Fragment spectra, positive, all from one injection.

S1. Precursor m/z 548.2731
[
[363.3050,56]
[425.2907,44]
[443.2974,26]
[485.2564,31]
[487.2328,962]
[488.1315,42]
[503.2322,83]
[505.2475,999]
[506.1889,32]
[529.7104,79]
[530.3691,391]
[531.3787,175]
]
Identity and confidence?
The ion is C27H44NNaO7P+. This scan alone may not settle the call. Some main peaks are unassigned, so the spectrum may be mixed. Elutes at 15.1 min.

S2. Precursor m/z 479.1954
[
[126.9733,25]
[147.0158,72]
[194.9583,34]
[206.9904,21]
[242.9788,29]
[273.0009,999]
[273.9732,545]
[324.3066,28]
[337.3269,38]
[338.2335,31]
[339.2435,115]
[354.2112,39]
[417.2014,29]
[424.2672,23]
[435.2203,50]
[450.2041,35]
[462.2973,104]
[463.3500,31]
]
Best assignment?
Best ion formula, uncertain: C21H37O8P2+. This scan alone may not settle the call. Some main peaks are unassigned, so the spectrum may be mixed. Elutes at 15.2 min.

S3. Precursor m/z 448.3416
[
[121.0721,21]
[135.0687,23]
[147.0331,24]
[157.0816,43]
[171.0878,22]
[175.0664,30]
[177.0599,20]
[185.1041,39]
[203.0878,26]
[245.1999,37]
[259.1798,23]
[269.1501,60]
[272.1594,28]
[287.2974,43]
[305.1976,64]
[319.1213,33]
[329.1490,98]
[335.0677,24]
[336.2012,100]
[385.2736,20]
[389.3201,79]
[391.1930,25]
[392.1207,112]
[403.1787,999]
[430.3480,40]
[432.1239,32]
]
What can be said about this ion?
Best ion formula, uncertain: C27H46NO4+. Some main peaks are unassigned, so the spectrum may be mixed. Elutes at 15.3 min.

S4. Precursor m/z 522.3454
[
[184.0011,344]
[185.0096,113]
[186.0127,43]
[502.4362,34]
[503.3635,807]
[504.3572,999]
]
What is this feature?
Best ion formula, uncertain: C26H51NO7P+. The selected precursor is its M+2 isotope peak. Elutes at 15.4 min.

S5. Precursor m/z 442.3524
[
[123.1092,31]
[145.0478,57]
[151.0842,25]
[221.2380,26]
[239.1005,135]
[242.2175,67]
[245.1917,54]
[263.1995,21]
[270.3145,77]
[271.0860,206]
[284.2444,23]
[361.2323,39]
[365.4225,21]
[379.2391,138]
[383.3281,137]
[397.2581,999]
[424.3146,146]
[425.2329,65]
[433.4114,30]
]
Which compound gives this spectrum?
The ion is C25H48NO5+. This scan alone may not settle the call. Some main peaks are unassigned, so the spectrum may be mixed. Elutes at 15.5 min.

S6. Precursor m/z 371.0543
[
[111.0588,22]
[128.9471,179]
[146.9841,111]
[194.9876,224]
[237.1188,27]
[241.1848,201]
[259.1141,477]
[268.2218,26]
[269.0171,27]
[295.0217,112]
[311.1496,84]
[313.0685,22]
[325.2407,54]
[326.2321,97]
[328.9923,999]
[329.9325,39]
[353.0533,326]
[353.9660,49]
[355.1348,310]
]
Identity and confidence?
Reads as metal adduct ion. This scan alone may not settle the call. Confidence 0.76. Elutes at 15.6 min.

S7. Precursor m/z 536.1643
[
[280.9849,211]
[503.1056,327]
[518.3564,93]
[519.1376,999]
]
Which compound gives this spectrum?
Reads as siloxane background ion. This scan alone may not settle the call. Confidence 0.93. Elutes at 15.7 min.

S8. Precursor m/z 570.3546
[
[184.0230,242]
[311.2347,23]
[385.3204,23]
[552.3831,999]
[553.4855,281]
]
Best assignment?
The ion is C30H53NO7P+. This scan alone may not settle the call. Some main peaks are unassigned, so the spectrum may be mixed. Elutes at 15.8 min.

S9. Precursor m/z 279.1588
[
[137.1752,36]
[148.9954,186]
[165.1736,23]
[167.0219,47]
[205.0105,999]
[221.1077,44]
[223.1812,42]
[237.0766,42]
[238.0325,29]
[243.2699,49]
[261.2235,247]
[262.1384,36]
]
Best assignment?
The ion is C16H23O4+. This scan alone may not settle the call. Some main peaks are unassigned, so the spectrum may be mixed. Elutes at 15.9 min.

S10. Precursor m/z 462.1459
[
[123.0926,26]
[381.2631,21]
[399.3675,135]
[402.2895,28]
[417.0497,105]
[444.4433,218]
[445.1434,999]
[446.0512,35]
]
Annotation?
Reads as siloxane background ion. This scan alone may not settle the call. Confidence 0.93. Elutes at 15.9 min.

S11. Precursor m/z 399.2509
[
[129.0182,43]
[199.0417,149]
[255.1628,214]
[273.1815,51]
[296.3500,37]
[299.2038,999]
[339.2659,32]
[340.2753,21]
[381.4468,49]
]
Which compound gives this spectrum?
The ion is C18H40O7P+. This scan alone may not settle the call. Elutes at 16.1 min.

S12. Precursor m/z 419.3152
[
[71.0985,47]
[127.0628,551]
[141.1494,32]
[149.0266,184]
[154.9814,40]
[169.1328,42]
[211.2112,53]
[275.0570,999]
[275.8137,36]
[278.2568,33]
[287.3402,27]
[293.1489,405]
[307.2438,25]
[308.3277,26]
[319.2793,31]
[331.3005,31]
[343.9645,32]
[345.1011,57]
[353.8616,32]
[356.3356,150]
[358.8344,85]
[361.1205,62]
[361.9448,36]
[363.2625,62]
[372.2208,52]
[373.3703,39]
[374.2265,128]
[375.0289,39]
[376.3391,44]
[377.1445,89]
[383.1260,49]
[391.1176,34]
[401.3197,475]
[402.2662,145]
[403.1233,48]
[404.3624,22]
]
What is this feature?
Best ion formula, uncertain: C26H43O4+. This scan alone may not settle the call. Some main peaks are unassigned, so the spectrum may be mixed. Elutes at 16.1 min.

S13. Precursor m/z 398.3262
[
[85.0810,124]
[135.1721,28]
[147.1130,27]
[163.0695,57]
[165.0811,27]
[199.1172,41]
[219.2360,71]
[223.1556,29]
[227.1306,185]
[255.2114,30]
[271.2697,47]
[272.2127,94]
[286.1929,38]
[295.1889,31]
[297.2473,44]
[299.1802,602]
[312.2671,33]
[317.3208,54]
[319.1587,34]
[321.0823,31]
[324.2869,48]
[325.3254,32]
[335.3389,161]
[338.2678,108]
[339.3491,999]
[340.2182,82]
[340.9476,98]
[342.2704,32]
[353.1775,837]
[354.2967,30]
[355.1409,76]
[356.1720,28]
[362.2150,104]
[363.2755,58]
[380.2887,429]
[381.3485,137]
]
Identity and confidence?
Best ion formula, uncertain: C23H44NO4+. This scan alone may not settle the call. Some main peaks are unassigned, so the spectrum may be mixed. Elutes at 16.2 min.

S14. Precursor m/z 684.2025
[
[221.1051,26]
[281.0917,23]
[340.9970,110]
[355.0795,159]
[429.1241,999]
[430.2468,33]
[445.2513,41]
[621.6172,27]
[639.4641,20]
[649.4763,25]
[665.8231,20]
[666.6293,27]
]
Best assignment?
Reads as siloxane background ion. This scan alone may not settle the call. Confidence 0.93. Elutes at 16.2 min.

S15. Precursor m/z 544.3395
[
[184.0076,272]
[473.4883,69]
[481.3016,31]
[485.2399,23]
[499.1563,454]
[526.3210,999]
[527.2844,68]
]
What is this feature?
Best ion formula, uncertain: C28H51NO7P+. Elutes at 16.3 min.

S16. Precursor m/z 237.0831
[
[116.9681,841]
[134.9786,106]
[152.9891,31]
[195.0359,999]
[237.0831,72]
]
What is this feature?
Likely calcium adduct ion: CaC8H21O3S+. Confidence 0.93. Elutes at 16.4 min.

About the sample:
Sample origin: Mus musculus
MS platform: LTQ Orbitrap Velos Pro
Method: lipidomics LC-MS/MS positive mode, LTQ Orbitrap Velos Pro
Treatment: mock inoculation (PBS)
Time: 1 days
Material: lung
Study: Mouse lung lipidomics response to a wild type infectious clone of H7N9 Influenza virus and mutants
Keywords: omics, lipidomics, H7N9
MassIVE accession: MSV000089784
